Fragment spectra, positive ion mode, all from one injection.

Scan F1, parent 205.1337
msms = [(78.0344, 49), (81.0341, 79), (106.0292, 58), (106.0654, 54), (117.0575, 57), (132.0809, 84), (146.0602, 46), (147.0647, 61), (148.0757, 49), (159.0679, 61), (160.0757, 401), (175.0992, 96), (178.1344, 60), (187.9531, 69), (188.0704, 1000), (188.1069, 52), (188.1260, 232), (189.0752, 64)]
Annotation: C12H17N2O+; most likely C12H16N2O as [M+H]+. No structure assigned. Much of the strong signal is not assigned to this ion. Retention 7.8 min.

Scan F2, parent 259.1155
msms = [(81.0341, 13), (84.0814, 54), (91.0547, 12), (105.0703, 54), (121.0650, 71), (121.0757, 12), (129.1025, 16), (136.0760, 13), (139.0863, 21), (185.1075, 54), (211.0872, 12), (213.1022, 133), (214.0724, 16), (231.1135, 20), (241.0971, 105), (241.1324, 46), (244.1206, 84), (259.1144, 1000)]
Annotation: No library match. No confident formula. Low-mass fragments fit 136.0760 C8H10NO+, 129.1025 C6H13N2O+, 121.0757 C7H9N2+, 121.0650 C8H9O+, 105.0703 C8H9+, 91.0547 C7H7+, 84.0814 C5H10N+, 81.0341 C5H5O+. Often a marker: 84.0814 (lysine or pipecolate immonium); isomers are possible. Retention 7.8 min.

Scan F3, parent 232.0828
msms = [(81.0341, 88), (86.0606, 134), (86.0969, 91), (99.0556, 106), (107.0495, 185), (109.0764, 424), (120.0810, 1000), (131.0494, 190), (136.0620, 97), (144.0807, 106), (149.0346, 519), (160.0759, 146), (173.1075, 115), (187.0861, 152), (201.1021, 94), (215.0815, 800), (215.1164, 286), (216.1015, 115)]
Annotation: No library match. No confident formula. Low-mass fragments fit 136.0620 C5H6N5+, 109.0764 C6H9N2+, 99.0556 C4H7N2O+, 86.0969 C5H12N+, 86.0606 C4H8NO+, 81.0341 C5H5O+. Retention 7.8 min.

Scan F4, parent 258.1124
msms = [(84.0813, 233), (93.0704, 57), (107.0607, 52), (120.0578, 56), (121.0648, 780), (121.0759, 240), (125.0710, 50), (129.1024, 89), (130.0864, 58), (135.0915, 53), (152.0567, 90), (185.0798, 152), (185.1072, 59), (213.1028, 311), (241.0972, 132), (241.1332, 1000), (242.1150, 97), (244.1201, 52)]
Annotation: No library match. No confident formula. Low-mass fragments fit 135.0915 C8H11N2+, 129.1024 C6H13N2O+, 121.0759 C7H9N2+, 121.0648 C8H9O+, 107.0607 C6H7N2+, 93.0704 C7H9+, 84.0813 C5H10N+. Often a marker: 84.0813 (lysine or pipecolate immonium); isomers are possible. Retention 7.8 min.

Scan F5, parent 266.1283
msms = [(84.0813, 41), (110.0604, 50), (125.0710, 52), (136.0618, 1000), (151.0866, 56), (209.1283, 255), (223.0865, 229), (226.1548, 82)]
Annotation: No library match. No confident formula. Low-mass fragments fit 151.0866 C8H11N2O+, 125.0710 C6H9N2O+. Retention 7.9 min.

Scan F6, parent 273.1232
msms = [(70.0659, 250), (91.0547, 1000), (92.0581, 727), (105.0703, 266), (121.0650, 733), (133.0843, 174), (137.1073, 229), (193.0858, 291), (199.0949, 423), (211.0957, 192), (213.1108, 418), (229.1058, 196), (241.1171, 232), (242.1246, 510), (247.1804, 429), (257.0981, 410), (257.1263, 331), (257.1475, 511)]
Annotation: C15H17N2O3+; most likely C15H16N2O3 as [M+H]+. No structure assigned. Estimated probability 0.84. Retention 7.9 min.
Peak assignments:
70.0659 C4H8N+
91.0547 C7H7+
105.0703 C8H9+
121.0650 C8H9O+
137.1073 C8H13N2+
193.0858 C11H13O3+ (C4H4N2 lost)

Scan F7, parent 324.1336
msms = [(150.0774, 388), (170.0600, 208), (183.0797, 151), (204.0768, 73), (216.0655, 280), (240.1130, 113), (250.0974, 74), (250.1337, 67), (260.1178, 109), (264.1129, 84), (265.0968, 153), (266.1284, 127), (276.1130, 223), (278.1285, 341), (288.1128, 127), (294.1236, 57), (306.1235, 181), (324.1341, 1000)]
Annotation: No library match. No confident formula. Mass differences fit H2O to 306.1235, 2 H2O to 288.1128, CH2O2 to 278.1285, CH2O2 + H2O to 260.1178. Low-mass fragments fit 150.0774 C6H8N5+. Retention 7.9 min.

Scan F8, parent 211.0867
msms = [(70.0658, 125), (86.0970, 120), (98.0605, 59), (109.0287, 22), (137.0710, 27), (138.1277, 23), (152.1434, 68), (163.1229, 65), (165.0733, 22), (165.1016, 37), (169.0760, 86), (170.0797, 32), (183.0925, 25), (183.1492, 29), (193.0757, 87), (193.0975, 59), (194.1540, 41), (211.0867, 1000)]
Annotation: C13H11N2O+; most likely C13H10N2O as [M+H]+. No structure assigned. Retention 7.9 min.

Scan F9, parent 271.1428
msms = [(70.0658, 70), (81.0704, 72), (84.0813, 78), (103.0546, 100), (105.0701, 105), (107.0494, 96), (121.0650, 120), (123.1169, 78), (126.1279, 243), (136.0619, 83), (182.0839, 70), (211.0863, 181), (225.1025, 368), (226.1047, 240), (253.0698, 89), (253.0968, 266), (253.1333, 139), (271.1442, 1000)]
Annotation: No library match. No confident formula. Mass differences fit H2O to 253.1333, C2H6O to 225.1025. Low-mass fragments fit 136.0619 C5H6N5+, 126.1279 C8H16N+, 123.1169 C9H15+, 121.0650 C8H9O+, 107.0494 C7H7O+, 105.0701 C8H9+, 103.0546 C8H7+, 84.0813 C5H10N+, 81.0704 C6H9+, 70.0658 C4H8N+. Often a marker: 136.0619 (protonated adenine), 84.0813 (lysine or pipecolate immonium), 70.0658 (proline immonium); isomers are possible. Retention 7.9 min.

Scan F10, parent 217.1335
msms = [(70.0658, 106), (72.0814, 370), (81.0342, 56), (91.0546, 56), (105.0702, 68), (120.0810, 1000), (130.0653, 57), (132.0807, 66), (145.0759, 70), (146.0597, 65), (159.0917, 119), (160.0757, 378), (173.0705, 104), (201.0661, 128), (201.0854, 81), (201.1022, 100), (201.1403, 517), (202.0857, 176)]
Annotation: C13H17N2O+; most likely C13H16N2O as [M+H]+. No structure assigned. Estimated probability 0.75. Retention 7.9 min.
Peak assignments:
70.0658 C4H8N+
72.0814 C4H10N+
81.0342 C5H5O+
91.0546 C7H7+
105.0702 C8H9+
120.0810 C8H10N+ (C5H7NO lost)
130.0653 C9H8N+ (C4H9NO lost)
132.0807 C9H10N+ (C4H7NO lost)
145.0759 C9H9N2+ (C4H8O lost)
146.0597 C9H8NO+ (C4H9N lost)
159.0917 C10H11N2+ (C3H6O lost)
160.0757 C10H10NO+ (C3H7N lost)
173.0705 C10H9N2O+ (C3H8 lost)
201.1022 C12H13N2O+ (CH4 lost)

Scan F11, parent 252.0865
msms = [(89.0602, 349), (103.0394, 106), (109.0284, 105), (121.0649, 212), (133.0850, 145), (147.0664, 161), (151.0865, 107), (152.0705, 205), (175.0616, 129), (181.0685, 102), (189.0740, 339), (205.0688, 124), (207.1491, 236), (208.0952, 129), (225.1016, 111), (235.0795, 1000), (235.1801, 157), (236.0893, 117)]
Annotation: Ion formula probably C12H14NO5+. A better scan would help confirm this. Retention 7.9 min.

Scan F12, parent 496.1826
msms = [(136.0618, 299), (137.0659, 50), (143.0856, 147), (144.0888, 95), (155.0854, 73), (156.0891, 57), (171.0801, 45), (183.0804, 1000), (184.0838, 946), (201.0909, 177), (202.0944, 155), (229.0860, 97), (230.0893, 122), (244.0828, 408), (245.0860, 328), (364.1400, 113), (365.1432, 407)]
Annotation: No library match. No confident formula. Mass differences fit C5H8O4 to 364.1400. Low-mass fragments fit 155.0854 C12H11+, 143.0856 C11H11+, 136.0618 C5H6N5+. Often a marker: 136.0618 (protonated adenine); isomers are possible. Retention 8.0 min.

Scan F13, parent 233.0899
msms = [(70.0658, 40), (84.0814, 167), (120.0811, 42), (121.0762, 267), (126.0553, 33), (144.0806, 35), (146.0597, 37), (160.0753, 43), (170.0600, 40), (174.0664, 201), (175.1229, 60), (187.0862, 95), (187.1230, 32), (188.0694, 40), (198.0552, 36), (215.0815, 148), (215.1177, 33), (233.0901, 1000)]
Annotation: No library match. No confident formula. Mass differences fit CH3NO to 188.0694. Low-mass fragments fit 126.0553 C6H8NO2+, 121.0762 C7H9N2+, 120.0811 C8H10N+, 84.0814 C5H10N+. Often a marker: 120.0811 (phenylalanine immonium), 84.0814 (lysine or pipecolate immonium); isomers are possible. Retention 8.0 min.

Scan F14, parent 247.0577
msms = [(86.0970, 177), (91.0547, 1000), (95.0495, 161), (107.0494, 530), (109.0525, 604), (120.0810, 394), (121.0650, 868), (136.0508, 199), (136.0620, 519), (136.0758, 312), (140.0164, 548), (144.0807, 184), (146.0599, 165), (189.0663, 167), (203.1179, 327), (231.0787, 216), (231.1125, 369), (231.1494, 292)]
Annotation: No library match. No confident formula. Low-mass fragments fit 136.0620 C5H6N5+, 121.0650 C8H9O+, 107.0494 C7H7O+, 95.0495 C6H7O+, 91.0547 C7H7+, 86.0970 C5H12N+. Often a marker: 136.0620 (protonated adenine), 91.0547 (benzyl or tropylium), 86.0970 (leucine or isoleucine immonium); isomers are possible. Retention 8.0 min.

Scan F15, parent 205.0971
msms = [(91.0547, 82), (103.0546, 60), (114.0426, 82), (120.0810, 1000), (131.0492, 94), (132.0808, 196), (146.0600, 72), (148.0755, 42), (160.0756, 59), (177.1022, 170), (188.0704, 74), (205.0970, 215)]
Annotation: [M+H]+ of C11H12N2O2; a weak lead is O=C1CNC(=O)C(Cc2ccccc2)N1 or something close to it. Estimated probability 0.57. Retention 8.1 min.
Peak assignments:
91.0547 C7H7+
103.0546 C8H7+
120.0810 C8H10N+ (C3H3NO2 lost)
131.0492 C9H7O+ (C2H6N2O lost)
132.0808 C9H10N+ (C2H3NO2 lost)
146.0600 C9H8NO+ (C2H5NO lost)
148.0755 C9H10NO+ (C2H3NO lost)
160.0756 C10H10NO+ (CH3NO lost)
177.1022 C10H13N2O+ (CO lost)
188.0704 C11H10NO2+ (NH3 lost)
205.0970 precursor
Structure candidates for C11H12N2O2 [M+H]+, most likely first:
O=C1CNC(=O)C(Cc2ccccc2)N1 (0.57)
none of these (0.43)

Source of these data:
Acquired on: Q Exactive
Sample metadata: run type: medium control; extract: methanol; medium: YMS
Data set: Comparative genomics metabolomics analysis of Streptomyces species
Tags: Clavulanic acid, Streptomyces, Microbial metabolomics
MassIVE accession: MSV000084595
